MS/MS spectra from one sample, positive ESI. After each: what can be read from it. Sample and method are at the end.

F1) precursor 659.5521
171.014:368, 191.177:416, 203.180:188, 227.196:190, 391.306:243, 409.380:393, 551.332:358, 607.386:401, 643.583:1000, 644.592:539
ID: Tentative composition C40H76NaO5+. This ion alone may not settle the call. Some main peaks are unassigned, so the spectrum may be mixed. Retention 19.3 min.

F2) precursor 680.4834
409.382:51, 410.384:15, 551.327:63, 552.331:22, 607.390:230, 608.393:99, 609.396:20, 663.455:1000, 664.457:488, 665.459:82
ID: Mass differences fit NH3 to 663.455. Tentatively Tris(2,4-di-tert-butylphenyl)phosphate, CC(C)(C)c1ccc(OP(=O)(Oc2ccc(C(C)(C)C)cc2C(C)(C)C)Oc2ccc(C(C)(C)C)cc2C(C)(C)C)c(C(C)(C)C)c1 (C42H63O4P, [M+NH4]+). Estimated probability 0.67. Retention 19.3 min.
Possible structures for C42H63O4P [M+NH4]+ (probability): 0.67 Tris(2,4-di-tert-butylphenyl)phosphate, CC(C)(C)c1ccc(OP(=O)(Oc2ccc(C(C)(C)C)cc2C(C)(C)C)Oc2ccc(C(C)(C)C)cc2C(C)(C)C)c(C(C)(C)C)c1; 0.33 not listed

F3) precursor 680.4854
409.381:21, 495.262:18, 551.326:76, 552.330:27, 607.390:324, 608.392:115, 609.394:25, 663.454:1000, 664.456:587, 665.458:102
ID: Mass differences fit NH3 to 663.454. Tentative composition C42H67NO4P+. This ion alone may not settle the call. Estimated probability 0.53. Retention 19.3 min.

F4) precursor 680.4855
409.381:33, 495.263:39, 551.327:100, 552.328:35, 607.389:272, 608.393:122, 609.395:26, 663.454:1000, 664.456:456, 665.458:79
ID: Mass differences fit NH3 to 663.454. Tentative composition C42H67NO4P+. Estimated probability 0.67. Retention 19.4 min.

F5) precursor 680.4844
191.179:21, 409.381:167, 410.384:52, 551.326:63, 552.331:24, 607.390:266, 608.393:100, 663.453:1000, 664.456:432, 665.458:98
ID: Mass differences fit NH3 to 663.453. Tentative composition C42H67NO4P+. Estimated probability 0.67. Retention 19.4 min.

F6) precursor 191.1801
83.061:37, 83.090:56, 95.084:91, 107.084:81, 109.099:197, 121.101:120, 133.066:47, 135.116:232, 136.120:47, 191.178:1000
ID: Ion formula C14H23+; adduct and structure open. This scan alone may not settle the call. Estimated probability 0.96. Retention 19.4 min.

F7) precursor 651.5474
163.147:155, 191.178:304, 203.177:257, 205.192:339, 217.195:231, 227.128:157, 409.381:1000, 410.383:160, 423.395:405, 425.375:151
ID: Tentative formulas, best first: C42H71N2O3+ (score 0.09, explains 100%). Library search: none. Retention 19.4 min.

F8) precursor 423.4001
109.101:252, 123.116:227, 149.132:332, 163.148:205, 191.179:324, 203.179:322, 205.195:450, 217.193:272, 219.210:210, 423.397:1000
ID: Tentative composition C31H51+. Estimated probability 0.80. Retention 19.4 min.

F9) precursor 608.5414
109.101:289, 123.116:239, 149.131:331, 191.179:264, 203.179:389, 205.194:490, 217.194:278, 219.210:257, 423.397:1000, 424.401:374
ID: Tentative formulas, best first: C41H70NO2+ (score 0.65, explains 100%). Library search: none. Retention 19.4 min.

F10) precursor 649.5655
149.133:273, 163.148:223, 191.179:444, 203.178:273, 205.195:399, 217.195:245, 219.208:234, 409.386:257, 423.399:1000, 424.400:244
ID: No formula scored well. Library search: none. Retention 19.5 min.

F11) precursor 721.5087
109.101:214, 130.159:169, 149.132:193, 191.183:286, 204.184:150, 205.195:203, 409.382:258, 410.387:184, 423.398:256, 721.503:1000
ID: Low-mass fragments fit 130.159 C8H20N+. No formula scored well. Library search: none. Retention 19.5 min.

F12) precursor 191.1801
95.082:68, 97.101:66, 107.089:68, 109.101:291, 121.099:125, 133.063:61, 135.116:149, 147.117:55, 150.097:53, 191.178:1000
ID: Tentative composition C14H23+. Estimated probability 0.83. Retention 19.5 min.

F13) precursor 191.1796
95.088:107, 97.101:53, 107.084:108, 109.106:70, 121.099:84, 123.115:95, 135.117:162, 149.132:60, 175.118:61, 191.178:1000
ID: Ion formula C14H23+; adduct and structure open. This scan alone may not settle the call. Retention 19.5 min.

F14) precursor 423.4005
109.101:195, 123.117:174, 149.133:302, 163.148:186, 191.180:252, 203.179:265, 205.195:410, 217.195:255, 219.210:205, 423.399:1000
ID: Tentative composition C31H51+. Estimated probability 0.80. Retention 19.5 min.

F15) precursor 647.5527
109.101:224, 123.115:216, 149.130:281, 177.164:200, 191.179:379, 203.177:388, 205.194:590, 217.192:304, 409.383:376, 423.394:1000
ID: No formula scored well. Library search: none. Retention 19.5 min.

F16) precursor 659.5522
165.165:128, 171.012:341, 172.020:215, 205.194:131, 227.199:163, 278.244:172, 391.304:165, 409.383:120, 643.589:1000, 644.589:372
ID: Tentative composition C40H76NaO5+. This ion alone may not settle the call. Some main peaks are unassigned, so the spectrum may be mixed. Retention 19.5 min.

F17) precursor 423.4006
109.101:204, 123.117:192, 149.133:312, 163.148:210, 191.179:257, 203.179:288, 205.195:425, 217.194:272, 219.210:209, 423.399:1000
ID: Tentative composition C31H51+. Estimated probability 0.80. Retention 19.5 min.

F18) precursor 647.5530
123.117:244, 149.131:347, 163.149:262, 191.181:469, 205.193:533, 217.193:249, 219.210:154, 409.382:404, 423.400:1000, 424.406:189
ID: No formula scored well. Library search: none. Retention 19.5 min.

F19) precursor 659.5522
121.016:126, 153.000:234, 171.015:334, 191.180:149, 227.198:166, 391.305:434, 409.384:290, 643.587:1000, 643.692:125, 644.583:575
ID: Tentative composition C40H76NaO5+. This ion alone may not settle the call. Some main peaks are unassigned, so the spectrum may be mixed. Retention 19.5 min.

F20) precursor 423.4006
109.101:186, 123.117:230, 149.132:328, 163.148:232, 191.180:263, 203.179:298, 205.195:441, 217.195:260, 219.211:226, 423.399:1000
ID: Tentative composition C31H51+. Estimated probability 0.80. Retention 19.6 min.

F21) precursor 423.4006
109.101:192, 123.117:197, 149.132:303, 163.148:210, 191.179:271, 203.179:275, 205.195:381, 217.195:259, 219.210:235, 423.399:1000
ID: Tentative composition C31H51+. Estimated probability 0.80. Retention 19.6 min.

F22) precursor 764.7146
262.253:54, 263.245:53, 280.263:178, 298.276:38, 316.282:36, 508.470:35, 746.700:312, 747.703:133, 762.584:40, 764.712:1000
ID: Mass differences fit H2O to 746.700. Tentative composition C48H94NO5+. Estimated probability 0.65. Retention 19.6 min.

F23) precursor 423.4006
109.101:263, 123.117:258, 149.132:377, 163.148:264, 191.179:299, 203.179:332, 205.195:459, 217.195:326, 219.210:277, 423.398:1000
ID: Tentative composition C31H51+. Estimated probability 0.80. Retention 19.6 min.

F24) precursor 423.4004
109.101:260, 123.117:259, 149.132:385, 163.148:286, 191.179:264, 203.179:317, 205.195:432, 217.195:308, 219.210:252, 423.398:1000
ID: Tentative composition C31H51+. Estimated probability 0.80. Retention 19.6 min.

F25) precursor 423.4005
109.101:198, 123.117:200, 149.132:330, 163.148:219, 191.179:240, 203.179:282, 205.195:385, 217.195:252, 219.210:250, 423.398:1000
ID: Tentative composition C31H51+. Estimated probability 0.80. Retention 19.6 min.

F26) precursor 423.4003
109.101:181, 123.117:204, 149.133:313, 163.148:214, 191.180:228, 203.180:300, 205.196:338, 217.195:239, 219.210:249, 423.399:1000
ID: Tentative composition C31H51+. Estimated probability 0.81. Retention 19.6 min.

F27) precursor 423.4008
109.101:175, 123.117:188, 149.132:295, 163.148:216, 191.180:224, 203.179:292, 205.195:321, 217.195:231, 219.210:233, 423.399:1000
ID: Tentative composition C31H51+. Estimated probability 0.81. Retention 19.6 min.

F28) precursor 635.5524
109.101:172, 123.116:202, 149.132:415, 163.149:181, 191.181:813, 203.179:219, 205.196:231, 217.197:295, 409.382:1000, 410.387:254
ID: No formula scored well. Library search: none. Retention 19.7 min.

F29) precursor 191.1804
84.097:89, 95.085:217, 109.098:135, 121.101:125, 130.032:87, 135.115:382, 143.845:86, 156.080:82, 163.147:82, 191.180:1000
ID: Tentative composition C14H23+. Retention 19.7 min.

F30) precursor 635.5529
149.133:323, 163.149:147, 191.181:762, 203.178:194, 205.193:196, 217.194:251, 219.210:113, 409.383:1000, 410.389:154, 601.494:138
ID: Tentative formulas, best first: C47H71+ (score 0.20, explains 89%). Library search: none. Retention 19.7 min.

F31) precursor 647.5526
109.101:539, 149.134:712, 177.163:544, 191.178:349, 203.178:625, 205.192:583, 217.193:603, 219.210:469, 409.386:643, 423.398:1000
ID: No formula scored well. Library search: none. Retention 19.7 min.

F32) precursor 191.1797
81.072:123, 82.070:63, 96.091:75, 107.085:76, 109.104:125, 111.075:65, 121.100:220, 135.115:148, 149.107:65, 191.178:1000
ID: Tentative composition C14H23+. Retention 19.7 min.

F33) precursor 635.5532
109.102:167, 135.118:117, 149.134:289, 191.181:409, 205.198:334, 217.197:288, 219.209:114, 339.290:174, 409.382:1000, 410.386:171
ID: Low-mass fragments fit 109.102 C8H13+. No formula scored well. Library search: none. Retention 19.7 min.

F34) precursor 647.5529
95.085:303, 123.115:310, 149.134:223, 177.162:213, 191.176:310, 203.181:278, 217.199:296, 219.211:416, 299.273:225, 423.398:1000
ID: No formula scored well. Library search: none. Retention 19.7 min.

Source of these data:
Source: Euphorbia platyclada
Acquired on: Maxis II q-TOF
Study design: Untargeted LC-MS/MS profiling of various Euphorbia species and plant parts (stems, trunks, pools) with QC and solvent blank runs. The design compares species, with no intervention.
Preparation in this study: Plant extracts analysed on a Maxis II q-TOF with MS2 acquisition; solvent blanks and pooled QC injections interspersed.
Material: stem
Study: Various plant parts
